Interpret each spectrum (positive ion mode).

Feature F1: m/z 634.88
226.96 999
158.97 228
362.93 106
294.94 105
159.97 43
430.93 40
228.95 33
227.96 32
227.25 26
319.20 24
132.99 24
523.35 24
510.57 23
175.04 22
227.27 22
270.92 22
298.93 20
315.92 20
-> Likely inorganic or metal-containing ion. RT = 780 s

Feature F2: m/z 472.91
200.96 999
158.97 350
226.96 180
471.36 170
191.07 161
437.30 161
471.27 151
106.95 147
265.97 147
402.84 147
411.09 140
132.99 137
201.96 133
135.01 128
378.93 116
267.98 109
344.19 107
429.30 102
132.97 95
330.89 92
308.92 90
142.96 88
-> Likely inorganic or metal-containing ion. RT = 788 s

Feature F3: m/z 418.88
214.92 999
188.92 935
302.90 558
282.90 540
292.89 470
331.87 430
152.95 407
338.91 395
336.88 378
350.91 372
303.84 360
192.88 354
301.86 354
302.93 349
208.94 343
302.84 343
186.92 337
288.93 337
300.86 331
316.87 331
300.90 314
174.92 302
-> Likely inorganic or metal-containing ion. RT = 795 s

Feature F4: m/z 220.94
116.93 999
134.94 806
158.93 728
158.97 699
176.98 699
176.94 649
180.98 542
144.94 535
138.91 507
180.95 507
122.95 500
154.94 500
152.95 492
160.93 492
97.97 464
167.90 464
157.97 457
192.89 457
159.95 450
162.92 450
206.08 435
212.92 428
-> Likely inorganic or metal-containing ion. RT = 798 s

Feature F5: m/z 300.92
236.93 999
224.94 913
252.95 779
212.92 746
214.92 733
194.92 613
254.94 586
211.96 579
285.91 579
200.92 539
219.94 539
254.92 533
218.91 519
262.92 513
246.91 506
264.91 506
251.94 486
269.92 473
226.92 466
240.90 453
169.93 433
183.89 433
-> Likely inorganic or metal-containing ion. RT = 798 s

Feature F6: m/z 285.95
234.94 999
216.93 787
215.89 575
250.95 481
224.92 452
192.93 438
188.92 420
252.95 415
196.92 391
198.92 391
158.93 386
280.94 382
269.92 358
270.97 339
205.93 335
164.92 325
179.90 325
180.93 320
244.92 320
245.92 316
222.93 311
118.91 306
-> Likely inorganic or metal-containing ion. RT = 800 s

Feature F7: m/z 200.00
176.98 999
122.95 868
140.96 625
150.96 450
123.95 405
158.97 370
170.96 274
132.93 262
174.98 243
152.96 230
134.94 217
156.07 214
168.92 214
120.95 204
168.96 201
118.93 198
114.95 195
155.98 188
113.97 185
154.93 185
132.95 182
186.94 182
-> Likely inorganic or metal-containing ion. RT = 803 s

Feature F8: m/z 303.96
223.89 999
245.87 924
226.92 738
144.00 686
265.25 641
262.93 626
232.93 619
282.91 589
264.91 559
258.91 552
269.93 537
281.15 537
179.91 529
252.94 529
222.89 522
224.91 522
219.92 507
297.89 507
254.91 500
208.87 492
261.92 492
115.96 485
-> Likely inorganic or metal-containing ion. RT = 804 s

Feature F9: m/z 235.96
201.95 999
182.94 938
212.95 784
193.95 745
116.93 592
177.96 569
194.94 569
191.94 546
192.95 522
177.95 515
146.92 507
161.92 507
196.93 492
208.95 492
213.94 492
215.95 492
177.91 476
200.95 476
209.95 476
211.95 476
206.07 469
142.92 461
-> Likely inorganic or metal-containing ion. RT = 804 s

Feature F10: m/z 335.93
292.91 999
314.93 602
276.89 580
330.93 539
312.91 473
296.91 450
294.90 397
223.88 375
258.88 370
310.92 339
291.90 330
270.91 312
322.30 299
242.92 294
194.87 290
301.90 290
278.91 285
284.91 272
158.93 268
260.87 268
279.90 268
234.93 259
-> Likely inorganic or metal-containing ion. RT = 806 s

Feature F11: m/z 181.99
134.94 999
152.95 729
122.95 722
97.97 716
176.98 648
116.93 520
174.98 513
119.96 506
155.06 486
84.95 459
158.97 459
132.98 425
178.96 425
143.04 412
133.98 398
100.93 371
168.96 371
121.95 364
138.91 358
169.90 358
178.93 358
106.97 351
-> Likely inorganic or metal-containing ion. RT = 807 s

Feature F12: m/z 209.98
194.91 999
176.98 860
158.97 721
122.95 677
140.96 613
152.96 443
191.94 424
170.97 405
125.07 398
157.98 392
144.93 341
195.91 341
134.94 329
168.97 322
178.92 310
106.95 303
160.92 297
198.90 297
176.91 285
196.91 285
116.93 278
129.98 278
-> Likely inorganic or metal-containing ion. RT = 808 s

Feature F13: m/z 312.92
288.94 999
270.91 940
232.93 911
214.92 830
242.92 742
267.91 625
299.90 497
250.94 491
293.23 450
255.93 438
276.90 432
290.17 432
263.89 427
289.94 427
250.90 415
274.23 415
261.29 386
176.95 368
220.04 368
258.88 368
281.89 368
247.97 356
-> Likely inorganic or metal-containing ion. RT = 809 s

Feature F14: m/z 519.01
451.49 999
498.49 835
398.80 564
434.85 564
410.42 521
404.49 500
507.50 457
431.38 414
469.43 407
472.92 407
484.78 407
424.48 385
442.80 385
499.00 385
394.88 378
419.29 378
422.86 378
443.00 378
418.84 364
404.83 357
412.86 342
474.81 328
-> Likely inorganic or metal-containing ion. RT = 813 s

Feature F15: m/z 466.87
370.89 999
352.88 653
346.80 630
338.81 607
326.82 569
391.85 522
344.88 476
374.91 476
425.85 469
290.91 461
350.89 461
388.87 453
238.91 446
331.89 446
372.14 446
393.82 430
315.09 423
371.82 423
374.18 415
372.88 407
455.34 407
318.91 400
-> Likely inorganic or metal-containing ion. RT = 813 s
